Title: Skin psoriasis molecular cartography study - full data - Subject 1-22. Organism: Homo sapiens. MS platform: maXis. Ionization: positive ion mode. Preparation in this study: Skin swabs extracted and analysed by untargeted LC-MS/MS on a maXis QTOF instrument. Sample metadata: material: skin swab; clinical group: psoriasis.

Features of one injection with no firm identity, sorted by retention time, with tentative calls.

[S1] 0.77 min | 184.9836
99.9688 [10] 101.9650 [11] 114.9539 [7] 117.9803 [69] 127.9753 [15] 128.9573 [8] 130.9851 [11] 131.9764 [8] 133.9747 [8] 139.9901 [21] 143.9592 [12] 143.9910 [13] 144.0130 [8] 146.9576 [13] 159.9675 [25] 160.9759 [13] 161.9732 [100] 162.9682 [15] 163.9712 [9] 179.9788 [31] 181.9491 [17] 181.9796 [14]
Likely inorganic or metal-containing ion. A better scan would help confirm this. (p = 0.64)

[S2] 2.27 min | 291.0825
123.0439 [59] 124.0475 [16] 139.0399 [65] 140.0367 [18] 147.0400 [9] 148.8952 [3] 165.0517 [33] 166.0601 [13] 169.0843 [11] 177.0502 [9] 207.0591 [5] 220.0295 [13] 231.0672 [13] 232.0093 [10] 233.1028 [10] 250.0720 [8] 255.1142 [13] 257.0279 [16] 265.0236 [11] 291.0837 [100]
Mass differences fit C3H9N to 232.0093. Formula candidates: C10H15N2O8+ (53% of fragment height).

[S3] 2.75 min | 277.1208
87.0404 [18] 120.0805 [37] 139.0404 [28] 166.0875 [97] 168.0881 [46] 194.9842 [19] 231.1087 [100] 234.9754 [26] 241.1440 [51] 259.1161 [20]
Mass differences fit HCl to 241.1440. Small ions: 120.0805 C8H10N+.

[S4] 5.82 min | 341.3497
225.0689 [10] 296.2961 [100][C19H38NO+ (loss of C2H7N)] 296.7837 [5] 297.1352 [5] 297.2979 [30] 298.2018 [10] 339.1204 [11] 341.3522 [100][C21H45N2O+ (precursor)]
Ion C21H45N2O+, likely [M+H]+ of C21H44N2O; structure open. A better scan would help confirm this. (p = 0.88).
Ranked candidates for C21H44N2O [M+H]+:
- N-[3-(dimethylamino)propyl]hexadecanamide, CCCCCCCCCCCCCCCC(=O)NCCCN(C)C (0.37)
- N-[2-(dimethylamino)ethyl]heptadecanamide, CCCCCCCCCCCCCCCCC(=O)NCCN(C)C (0.04)
- none of these (0.59)

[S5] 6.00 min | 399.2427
107.0720 [9] 133.0859 [5][C6H13O3+] 134.0914 [7] 143.0059 [7] 151.0974 [35][C6H15O4+] 193.1171 [7] 252.9135 [5] 258.0616 [7] 273.0506 [7] 283.2614 [4] 293.2054 [7] 296.2957 [49] 297.0265 [4] 297.2986 [14] 298.3204 [12] 316.9376 [4] 319.2185 [10] 319.2833 [100][C18H39O4+ (loss of SO3)] 320.2938 [16] 381.3186 [5] 383.3544 [7] 397.2690 [6]
[M+H]+ of C18H38O7S; a weak lead is 2-[2-(2-dodecoxyethoxy)ethoxy]ethyl hydrogen sulfate, CCCCCCCCCCCCOCCOCCOCCOS(=O)(=O)O or something close to it. A better scan would help confirm this. (p = 0.61).
Ranked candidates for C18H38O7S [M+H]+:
- 2-[2-(2-dodecoxyethoxy)ethoxy]ethyl hydrogen sulfate, CCCCCCCCCCCCOCCOCCOCCOS(=O)(=O)O (0.61)
- none of these (0.39)

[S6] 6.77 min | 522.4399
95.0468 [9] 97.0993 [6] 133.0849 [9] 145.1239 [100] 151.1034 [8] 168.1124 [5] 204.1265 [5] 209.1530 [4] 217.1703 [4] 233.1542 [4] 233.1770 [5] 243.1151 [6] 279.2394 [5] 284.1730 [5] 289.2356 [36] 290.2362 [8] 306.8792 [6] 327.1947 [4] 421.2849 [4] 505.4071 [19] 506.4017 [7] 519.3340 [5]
Ion formula probably C28H60NO7+. A better scan would help confirm this. Much of the strong signal is not assigned to this ion.

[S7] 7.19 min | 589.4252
114.0657 [3] 117.0689 [3][C9H9+] 123.0440 [2] 163.1148 [2] 233.1329 [2] 243.1221 [2] 253.2008 [2] 259.1791 [2] 263.0787 [2] 275.1251 [2] 279.1197 [2] 279.1988 [2] 293.0569 [3] 313.2729 [2] 319.2278 [2] 411.3607 [69][C29H47O+] 412.3655 [10] 413.3632 [3] 429.3722 [4][C29H49O2+] 553.2964 [3] 587.3918 [3] 589.4283 [100][C39H57O4+ (precursor)]
Ion formula probably C39H57O4+. (p = 0.58)

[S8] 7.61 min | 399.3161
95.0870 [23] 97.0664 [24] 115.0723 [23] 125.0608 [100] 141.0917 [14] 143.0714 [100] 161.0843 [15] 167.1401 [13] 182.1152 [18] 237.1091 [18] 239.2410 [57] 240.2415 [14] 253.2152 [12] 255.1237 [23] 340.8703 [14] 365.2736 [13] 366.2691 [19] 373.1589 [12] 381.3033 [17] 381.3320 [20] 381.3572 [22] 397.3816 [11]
Small ions: 141.0917 C8H13O2+, 125.0608 C7H9O2+.
